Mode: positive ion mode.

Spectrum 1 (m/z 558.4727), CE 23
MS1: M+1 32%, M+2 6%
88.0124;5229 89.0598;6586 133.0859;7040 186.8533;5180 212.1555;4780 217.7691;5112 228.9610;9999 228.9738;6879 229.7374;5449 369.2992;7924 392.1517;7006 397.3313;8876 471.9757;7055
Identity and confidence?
The ion is C32H64NO6+. A better scan would help confirm this. Some main peaks are unassigned, so the spectrum may be mixed. Eluted at 9.9 min.

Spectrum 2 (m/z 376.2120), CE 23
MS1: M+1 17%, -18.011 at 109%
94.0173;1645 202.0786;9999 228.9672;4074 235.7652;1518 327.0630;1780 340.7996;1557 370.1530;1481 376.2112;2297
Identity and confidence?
Ion formula probably C21H30NO5+. A better scan would help confirm this. Eluted at 9.8 min.

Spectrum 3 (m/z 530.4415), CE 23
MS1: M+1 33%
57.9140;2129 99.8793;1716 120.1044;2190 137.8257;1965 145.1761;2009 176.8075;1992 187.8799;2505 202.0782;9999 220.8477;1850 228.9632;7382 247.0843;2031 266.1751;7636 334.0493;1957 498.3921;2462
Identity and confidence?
Ion formula probably C30H60NO6+. A better scan would help confirm this. Some main peaks are unassigned, so the spectrum may be mixed. Eluted at 9.8 min.

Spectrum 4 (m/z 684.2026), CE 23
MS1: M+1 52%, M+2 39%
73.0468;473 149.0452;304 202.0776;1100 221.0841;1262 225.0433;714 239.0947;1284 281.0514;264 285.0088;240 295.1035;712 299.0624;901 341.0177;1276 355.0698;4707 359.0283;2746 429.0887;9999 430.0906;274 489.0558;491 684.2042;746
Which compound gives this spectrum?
Likely siloxane background ion. Eluted at 10.0 min.

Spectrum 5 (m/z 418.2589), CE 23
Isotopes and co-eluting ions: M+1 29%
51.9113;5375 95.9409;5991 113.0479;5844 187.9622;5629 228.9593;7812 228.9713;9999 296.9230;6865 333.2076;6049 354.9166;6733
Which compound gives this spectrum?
Ion formula probably C24H36NO5+. A better scan would help confirm this. Some main peaks are unassigned, so the spectrum may be mixed. Eluted at 9.9 min.

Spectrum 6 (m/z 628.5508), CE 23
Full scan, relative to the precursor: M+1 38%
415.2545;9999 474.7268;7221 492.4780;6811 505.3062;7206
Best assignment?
Ion formula probably C37H74NO6+. Some main peaks are unassigned, so the spectrum may be mixed. Eluted at 9.9 min.

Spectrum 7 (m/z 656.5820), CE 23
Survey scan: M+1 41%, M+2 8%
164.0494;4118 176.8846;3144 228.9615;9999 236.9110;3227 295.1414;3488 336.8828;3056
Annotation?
Ion formula probably C39H78NO6+. A better scan would help confirm this. Some main peaks are unassigned, so the spectrum may be mixed. Eluted at 9.9 min.

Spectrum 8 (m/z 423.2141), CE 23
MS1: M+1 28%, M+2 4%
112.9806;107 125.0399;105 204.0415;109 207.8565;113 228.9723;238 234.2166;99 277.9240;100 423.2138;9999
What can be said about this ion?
Ion formula probably C24H32NaO5+. Another ion of the same compound would help confirm this. Eluted at 9.9 min.

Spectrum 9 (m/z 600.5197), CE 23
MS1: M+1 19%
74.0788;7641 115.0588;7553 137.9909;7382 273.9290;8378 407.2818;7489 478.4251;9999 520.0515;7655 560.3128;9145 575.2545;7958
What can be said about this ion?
Ion formula probably C35H70NO6+. A better scan would help confirm this. Some main peaks are unassigned, so the spectrum may be mixed. Eluted at 9.9 min.

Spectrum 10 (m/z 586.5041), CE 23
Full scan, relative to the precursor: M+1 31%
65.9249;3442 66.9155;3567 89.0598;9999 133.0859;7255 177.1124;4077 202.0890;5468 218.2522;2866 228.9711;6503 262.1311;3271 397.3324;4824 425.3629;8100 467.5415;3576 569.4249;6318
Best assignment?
The ion is C34H68NO6+. A better scan would help confirm this. Eluted at 10.0 min.

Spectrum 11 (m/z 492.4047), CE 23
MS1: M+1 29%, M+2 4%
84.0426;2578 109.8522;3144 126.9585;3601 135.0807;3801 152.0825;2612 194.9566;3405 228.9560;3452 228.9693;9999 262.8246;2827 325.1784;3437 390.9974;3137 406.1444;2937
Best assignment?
Ion formula probably C30H54NO4+. A better scan would help confirm this. Some main peaks are unassigned, so the spectrum may be mixed. Eluted at 10.0 min.

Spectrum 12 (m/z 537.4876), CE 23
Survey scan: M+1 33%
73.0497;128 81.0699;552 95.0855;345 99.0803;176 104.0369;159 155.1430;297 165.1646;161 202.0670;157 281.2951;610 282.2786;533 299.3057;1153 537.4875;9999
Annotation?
The ion is C34H65O4+. A better scan would help confirm this. Eluted at 9.9 min.

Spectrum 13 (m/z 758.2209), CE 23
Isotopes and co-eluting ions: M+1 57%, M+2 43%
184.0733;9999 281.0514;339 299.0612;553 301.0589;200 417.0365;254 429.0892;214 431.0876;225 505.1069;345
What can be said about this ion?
Likely siloxane background ion. A better scan would help confirm this. Eluted at 10.0 min.

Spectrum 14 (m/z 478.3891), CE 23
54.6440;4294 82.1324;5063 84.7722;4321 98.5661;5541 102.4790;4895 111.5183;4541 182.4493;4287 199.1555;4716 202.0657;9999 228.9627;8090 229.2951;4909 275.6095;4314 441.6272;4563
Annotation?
Ion formula probably C29H52NO4+. A better scan would help confirm this. Some main peaks are unassigned, so the spectrum may be mixed. The spectrum may be mixed. Eluted at 9.9 min.

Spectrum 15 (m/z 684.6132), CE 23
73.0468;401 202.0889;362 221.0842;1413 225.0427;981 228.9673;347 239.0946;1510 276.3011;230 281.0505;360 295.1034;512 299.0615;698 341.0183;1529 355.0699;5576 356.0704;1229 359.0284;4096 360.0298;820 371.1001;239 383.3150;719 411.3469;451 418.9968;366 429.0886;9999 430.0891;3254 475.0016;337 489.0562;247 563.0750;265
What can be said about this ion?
Likely siloxane background ion. The spectrum may be mixed. Eluted at 9.9 min.

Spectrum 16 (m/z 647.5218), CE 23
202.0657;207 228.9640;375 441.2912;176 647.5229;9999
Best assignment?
Ion formula probably C38H72NaO6+. Another ion of the same compound would help confirm this. The spectrum may be mixed. Eluted at 10.0 min.

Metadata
Species: Homo sapiens
Mass spectrometer: Thermo Orbitrap Exploris 240
Time: 72 hours post infection
Treatment: mock infection
Strain: HFF-hTERT fibroblasts
Material: cultured fibroblast cells
This injection: chromatography: Reversed phase; Phenomenex Kinetex C18 (100 x 2.1mm,2.6um); sample source: Primary human fibroblast cells (HFF)
Study: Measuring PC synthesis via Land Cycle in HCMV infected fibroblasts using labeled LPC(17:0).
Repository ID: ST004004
